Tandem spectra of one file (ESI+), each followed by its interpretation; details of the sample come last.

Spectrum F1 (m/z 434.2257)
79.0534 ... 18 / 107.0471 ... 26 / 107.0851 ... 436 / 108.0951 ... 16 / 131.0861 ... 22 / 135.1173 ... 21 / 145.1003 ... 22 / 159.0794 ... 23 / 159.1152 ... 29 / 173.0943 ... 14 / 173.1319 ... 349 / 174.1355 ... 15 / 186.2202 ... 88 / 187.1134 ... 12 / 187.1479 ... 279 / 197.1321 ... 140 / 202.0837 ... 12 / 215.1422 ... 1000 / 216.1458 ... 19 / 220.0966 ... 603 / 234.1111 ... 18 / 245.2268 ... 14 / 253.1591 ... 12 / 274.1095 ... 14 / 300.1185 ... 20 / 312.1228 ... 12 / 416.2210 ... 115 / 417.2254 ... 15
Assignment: By mass alone: 173.1319 C13H17+, 107.0851 C8H11+. Ranked ion formulas (unconfirmed): C18H38NNaO7P+ (90% of fragment height). Retention time: 451 s.

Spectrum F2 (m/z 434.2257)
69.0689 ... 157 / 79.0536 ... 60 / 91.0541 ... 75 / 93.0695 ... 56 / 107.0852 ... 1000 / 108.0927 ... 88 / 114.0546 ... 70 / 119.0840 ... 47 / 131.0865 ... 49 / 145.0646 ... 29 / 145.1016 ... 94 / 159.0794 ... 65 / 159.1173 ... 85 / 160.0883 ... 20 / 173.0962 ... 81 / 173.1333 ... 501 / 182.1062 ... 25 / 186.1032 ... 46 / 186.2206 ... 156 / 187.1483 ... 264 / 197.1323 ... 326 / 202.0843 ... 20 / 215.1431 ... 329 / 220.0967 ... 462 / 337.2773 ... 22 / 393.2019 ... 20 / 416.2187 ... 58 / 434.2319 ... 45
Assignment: Ranked ion formulas (unconfirmed): C18H38NNaO7P+ (100% of fragment height); C22H32N3O6+ (94% of fragment height). The first would be C18H38NO7P as [M+Na]+. Assuming C18H38NNaO7P+: peaks explained: 416.2187 C18H36NNaO6P+, 220.0967 C12H14NO3+, 215.1431 C15H19O+, 197.1323 C15H17+, 187.1483 C14H19+, 186.2206 C12H28N+, 173.1333 C13H17+, 173.0962 C12H13O+, 159.1173 C12H15+, 159.0794 C11H11O+, 145.1016 C11H13+, 114.0546 C5H8NO2+, 107.0852 C8H11+, 93.0695 C7H9+, 91.0541 C7H7+, 79.0536 C6H7+, 69.0689 C5H9+. Retention time: 454 s.

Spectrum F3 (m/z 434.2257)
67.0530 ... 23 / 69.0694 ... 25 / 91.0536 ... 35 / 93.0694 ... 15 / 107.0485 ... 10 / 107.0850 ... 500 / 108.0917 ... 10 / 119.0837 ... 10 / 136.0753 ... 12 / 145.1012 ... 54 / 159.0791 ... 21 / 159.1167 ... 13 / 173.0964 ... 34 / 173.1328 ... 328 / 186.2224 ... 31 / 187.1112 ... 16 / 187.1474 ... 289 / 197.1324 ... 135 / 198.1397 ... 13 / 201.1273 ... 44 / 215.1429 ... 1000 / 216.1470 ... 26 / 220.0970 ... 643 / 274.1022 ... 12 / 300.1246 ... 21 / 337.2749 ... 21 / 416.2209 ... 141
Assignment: By mass alone: 173.1328 C13H17+, 145.1012 C11H13+, 107.0850 C8H11+. Ranked ion formulas (unconfirmed): C18H38NNaO7P+ (90% of fragment height). Retention time: 452 s.

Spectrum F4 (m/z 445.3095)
43.0178 ... 120 "C2H3O+" / 55.0547 ... 86 "C4H7+" / 61.0276 ... 111 "C2H5O2+" / 67.0528 ... 138 / 69.0334 ... 864 "C4H5O+" / 81.0339 ... 138 "C5H5O+" / 81.0698 ... 290 "C6H9+" / 83.0488 ... 196 "C5H7O+" / 83.0858 ... 119 "C6H11+" / 85.0278 ... 102 "C4H5O2+" / 87.0436 ... 101 "C4H7O2+" / 95.0840 ... 162 / 99.0438 ... 242 "C5H7O2+" / 105.0695 ... 89 "C8H9+" / 109.1003 ... 245 "C8H13+" / 111.0439 ... 262 "C6H7O2+" / 121.1005 ... 108 "C9H13+" / 123.1157 ... 111 "C9H15+" / 129.0545 ... 1000 / 135.1139 ... 105 / 147.0659 ... 474 / 149.1314 ... 219 "C11H17+" / 151.1473 ... 78 "C11H19+" / 165.0753 ... 390 / 165.1248 ... 73 / 245.2274 ... 233 "C18H29+" / 263.2355 ... 294 "C18H31O+" / 409.2918 ... 266
Assignment: Ion formula probably C31H41O2+. Estimated probability 0.54. Retention time: 449 s.

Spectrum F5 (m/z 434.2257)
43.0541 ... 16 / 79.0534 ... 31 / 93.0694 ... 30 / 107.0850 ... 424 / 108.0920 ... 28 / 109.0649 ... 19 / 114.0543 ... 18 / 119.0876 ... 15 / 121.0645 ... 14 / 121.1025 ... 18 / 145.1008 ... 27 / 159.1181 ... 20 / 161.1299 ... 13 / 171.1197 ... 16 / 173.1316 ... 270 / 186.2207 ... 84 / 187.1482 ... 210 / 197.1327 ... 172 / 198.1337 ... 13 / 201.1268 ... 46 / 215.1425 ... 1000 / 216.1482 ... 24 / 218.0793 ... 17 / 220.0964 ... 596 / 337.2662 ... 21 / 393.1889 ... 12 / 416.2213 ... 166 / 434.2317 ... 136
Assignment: By mass alone: 173.1316 C13H17+, 107.0850 C8H11+. Retention time: 454 s.

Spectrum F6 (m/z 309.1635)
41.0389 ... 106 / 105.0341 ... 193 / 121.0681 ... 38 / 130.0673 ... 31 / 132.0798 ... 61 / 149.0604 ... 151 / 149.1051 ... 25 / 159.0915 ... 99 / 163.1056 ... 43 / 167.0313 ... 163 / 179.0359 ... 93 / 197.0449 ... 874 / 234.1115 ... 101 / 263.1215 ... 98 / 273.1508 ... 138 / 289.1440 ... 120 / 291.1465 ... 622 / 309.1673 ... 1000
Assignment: Neutral losses: C2H6O to 263.1215. By mass alone: 159.0915 C10H11N2+, 132.0798 C9H10N+, 41.0389 C3H5+. Retention time: 450 s.

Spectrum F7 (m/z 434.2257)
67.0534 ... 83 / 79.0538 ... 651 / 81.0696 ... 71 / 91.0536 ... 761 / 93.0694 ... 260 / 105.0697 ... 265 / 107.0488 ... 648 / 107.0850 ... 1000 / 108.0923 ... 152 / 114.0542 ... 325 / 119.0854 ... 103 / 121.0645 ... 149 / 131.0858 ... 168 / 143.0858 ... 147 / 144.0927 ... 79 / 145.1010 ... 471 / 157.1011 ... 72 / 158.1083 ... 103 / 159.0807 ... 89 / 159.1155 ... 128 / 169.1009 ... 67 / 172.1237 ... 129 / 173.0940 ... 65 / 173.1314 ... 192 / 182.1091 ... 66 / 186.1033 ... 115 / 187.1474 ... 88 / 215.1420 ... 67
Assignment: By mass alone: 169.1009 C13H13+, 157.1011 C12H13+, 145.1010 C11H13+, 143.0858 C11H11+, 131.0858 C10H11+, 119.0854 C9H11+, 114.0542 C5H8NO2+, 107.0850 C8H11+, 105.0697 C8H9+, 93.0694 C7H9+, 91.0536 C7H7+, 81.0696 C6H9+, 79.0538 C6H7+, 67.0534 C5H7+. Possible markers: 91.0536 (benzyl or tropylium). Retention time: 452 s.

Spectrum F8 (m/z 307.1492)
43.0539 ... 156 "C3H7+" / 55.0537 ... 828 "C4H7+" / 69.0695 ... 158 "C5H9+" / 79.0538 ... 227 "C6H7+" / 103.0511 ... 109 / 105.0341 ... 128 "C7H5O+" / 105.0696 ... 139 "C8H9+" / 107.0487 ... 197 "C7H7O+" / 119.0498 ... 269 "C8H7O+" / 127.0542 ... 194 "C10H7+" / 131.0489 ... 375 "C9H7O+" / 131.0862 ... 132 "C10H11+" / 145.0644 ... 108 "C10H9O+" / 147.0428 ... 184 "C9H7O2+" / 157.0282 ... 119 / 159.0434 ... 144 "C10H7O2+" / 162.0303 ... 233 / 163.0391 ... 241 "C9H7O3+" / 173.0242 ... 274 / 174.0305 ... 327 / 175.0389 ... 1000 / 176.0471 ... 158 / 187.0376 ... 636 / 187.0733 ... 121 "C10H12NaO2+" / 191.0332 ... 291 / 201.0550 ... 111 / 271.1326 ... 146 / 289.1395 ... 124 "C15H22NaO4+"
Assignment: Ion formula probably C15H24NaO5+. The call may need more than this one scan. Estimated probability 0.57. Retention time: 451 s.

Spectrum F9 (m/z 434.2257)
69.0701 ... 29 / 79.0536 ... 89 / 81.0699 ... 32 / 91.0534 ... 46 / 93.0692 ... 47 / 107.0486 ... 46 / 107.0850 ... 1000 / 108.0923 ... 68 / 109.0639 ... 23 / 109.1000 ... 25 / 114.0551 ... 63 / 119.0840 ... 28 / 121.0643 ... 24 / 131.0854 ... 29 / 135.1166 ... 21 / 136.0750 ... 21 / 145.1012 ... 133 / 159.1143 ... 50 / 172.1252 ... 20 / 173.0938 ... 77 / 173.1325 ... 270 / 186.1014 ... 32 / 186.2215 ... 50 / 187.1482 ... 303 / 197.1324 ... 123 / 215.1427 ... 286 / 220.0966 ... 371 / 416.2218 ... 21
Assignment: By mass alone: 173.1325 C13H17+, 145.1012 C11H13+, 114.0551 C5H8NO2+, 107.0850 C8H11+, 79.0536 C6H7+. Retention time: 451 s.

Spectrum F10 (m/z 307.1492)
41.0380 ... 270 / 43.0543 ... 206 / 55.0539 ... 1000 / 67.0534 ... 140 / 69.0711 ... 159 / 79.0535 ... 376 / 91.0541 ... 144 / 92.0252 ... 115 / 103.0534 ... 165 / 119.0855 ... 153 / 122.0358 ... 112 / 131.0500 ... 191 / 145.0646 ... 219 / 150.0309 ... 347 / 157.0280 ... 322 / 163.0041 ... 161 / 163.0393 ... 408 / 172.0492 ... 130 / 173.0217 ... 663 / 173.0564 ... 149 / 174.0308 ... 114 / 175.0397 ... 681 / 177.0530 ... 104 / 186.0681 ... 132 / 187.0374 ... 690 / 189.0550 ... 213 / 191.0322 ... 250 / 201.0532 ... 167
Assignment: By mass alone: 119.0855 C9H11+, 103.0534 C8H7+, 91.0541 C7H7+, 79.0535 C6H7+, 67.0534 C5H7+, 55.0539 C4H7+, 43.0543 C3H7+, 41.0380 C3H5+. Retention time: 453 s.

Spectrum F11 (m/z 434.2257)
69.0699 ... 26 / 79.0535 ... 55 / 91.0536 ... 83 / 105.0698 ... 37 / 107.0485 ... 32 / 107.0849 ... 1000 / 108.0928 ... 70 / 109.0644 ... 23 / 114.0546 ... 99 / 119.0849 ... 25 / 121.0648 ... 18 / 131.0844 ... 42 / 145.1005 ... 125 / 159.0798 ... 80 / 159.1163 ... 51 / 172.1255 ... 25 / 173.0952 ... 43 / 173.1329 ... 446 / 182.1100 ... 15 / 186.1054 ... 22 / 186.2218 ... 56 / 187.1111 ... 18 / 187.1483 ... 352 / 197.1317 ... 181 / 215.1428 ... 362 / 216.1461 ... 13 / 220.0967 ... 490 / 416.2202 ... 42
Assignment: By mass alone: 173.1329 C13H17+, 159.1163 C12H15+, 145.1005 C11H13+, 114.0546 C5H8NO2+, 107.0849 C8H11+, 91.0536 C7H7+, 79.0535 C6H7+. Ranked ion formulas (unconfirmed): C18H38NNaO7P+ (97% of fragment height). Retention time: 452 s.

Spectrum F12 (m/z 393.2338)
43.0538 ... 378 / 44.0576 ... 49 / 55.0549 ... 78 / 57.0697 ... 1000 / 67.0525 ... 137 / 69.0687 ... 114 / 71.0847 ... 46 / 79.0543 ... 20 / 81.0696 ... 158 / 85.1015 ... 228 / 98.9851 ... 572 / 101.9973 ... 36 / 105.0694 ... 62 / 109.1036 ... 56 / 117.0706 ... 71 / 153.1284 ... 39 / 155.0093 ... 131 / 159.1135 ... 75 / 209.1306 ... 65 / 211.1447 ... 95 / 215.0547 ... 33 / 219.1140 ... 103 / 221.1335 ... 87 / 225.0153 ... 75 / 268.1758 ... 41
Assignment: By mass alone: 117.0706 C9H9+, 105.0694 C8H9+, 85.1015 C6H13+, 81.0696 C6H9+, 69.0687 C5H9+, 57.0697 C4H9+, 55.0549 C4H7+, 43.0538 C3H7+. Retention time: 448 s.

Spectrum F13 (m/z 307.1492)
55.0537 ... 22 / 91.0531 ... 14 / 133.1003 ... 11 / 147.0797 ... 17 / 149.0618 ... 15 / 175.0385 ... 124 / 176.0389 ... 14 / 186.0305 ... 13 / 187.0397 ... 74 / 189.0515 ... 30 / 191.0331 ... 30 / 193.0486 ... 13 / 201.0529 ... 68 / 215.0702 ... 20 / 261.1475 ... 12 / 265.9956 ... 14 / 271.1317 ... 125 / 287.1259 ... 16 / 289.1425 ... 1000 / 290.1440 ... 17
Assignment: Ranked ion formulas (unconfirmed): C15H24NaO5+ (54% of fragment height). Retention time: 453 s.

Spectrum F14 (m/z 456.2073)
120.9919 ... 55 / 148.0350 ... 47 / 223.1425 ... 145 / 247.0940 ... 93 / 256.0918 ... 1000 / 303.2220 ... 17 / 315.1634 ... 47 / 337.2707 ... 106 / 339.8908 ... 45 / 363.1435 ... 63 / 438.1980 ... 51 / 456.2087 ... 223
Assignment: Unknown. Retention time: 448 s.

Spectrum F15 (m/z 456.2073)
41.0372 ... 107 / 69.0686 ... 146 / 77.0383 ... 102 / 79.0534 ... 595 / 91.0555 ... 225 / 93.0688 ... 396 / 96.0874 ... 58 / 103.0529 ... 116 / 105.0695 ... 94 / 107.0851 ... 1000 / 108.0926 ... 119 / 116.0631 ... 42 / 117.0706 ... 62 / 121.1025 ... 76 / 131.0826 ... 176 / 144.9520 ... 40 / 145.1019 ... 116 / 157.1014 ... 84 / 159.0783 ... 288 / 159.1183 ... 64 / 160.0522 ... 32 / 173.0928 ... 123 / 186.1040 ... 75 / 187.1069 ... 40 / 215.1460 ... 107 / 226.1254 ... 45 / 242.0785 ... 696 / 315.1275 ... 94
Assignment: By mass alone: 157.1014 C12H13+, 145.1019 C11H13+, 117.0706 C9H9+, 107.0851 C8H11+, 105.0695 C8H9+, 79.0534 C6H7+, 77.0383 C6H5+. Retention time: 451 s.

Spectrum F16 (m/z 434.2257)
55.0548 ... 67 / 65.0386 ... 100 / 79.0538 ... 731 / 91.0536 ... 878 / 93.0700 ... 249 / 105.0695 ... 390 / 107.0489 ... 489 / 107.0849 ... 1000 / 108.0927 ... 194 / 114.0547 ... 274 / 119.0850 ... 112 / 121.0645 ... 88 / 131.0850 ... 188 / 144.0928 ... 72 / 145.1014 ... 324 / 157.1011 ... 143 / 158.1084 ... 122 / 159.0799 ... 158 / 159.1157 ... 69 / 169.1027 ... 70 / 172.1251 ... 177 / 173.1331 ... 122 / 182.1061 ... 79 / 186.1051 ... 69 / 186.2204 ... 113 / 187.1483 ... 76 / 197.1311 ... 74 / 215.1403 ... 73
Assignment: By mass alone: 173.1331 C13H17+, 157.1011 C12H13+, 145.1014 C11H13+, 131.0850 C10H11+, 119.0850 C9H11+, 114.0547 C5H8NO2+, 107.0849 C8H11+, 105.0695 C8H9+, 93.0700 C7H9+, 91.0536 C7H7+, 79.0538 C6H7+, 65.0386 C5H5+, 55.0548 C4H7+. Possible markers: 91.0536 (benzyl or tropylium). Retention time: 451 s.

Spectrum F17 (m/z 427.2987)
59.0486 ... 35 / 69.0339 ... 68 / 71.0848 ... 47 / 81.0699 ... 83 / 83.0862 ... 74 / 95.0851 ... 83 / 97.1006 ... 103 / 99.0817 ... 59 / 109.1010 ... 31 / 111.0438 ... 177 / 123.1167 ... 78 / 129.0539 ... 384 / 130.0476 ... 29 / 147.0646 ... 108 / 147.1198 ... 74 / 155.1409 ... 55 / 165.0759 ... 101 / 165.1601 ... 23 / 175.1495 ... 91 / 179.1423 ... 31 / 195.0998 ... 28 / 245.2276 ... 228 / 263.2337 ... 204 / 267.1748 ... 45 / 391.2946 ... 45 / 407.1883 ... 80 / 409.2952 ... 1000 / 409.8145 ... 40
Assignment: By mass alone: 123.1167 C9H15+, 97.1006 C7H13+, 95.0851 C7H11+, 83.0862 C6H11+, 81.0699 C6H9+, 69.0339 C4H5O+. Retention time: 449 s.

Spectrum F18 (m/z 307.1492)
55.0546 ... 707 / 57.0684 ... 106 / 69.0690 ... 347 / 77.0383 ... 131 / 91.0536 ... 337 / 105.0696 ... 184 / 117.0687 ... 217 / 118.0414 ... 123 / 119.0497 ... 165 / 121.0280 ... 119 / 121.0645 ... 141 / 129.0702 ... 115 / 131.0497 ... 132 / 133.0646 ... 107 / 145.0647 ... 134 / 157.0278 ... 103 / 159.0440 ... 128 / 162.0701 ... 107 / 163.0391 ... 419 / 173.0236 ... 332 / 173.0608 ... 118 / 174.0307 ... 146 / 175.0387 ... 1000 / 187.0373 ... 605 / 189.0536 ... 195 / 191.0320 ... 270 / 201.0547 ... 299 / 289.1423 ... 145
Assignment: By mass alone: 129.0702 C10H9+, 105.0696 C8H9+, 91.0536 C7H7+, 77.0383 C6H5+, 69.0690 C5H9+, 55.0546 C4H7+. Possible markers: 91.0536 (benzyl or tropylium). Retention time: 448 s.

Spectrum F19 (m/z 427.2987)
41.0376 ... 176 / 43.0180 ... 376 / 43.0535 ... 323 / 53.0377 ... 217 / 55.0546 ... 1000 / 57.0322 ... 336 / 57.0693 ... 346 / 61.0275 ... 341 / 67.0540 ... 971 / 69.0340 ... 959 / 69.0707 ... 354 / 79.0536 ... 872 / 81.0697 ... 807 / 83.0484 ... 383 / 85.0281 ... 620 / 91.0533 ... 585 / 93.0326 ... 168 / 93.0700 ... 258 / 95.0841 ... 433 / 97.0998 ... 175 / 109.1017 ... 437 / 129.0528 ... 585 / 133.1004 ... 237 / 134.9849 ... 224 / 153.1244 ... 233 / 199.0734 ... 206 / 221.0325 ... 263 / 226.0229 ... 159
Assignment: By mass alone: 133.1004 C10H13+, 109.1017 C8H13+, 93.0700 C7H9+, 85.0281 C4H5O2+, 81.0697 C6H9+, 79.0536 C6H7+, 69.0707 C5H9+, 69.0340 C4H5O+, 67.0540 C5H7+, 61.0275 C2H5O2+, 57.0693 C4H9+, 55.0546 C4H7+, 43.0535 C3H7+, 43.0180 C2H3O+, 41.0376 C3H5+. Retention time: 449 s.

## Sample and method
Source: Penicillium atrosanguineum
MS platform: 6545 Q-TOF LC/MS
Preparation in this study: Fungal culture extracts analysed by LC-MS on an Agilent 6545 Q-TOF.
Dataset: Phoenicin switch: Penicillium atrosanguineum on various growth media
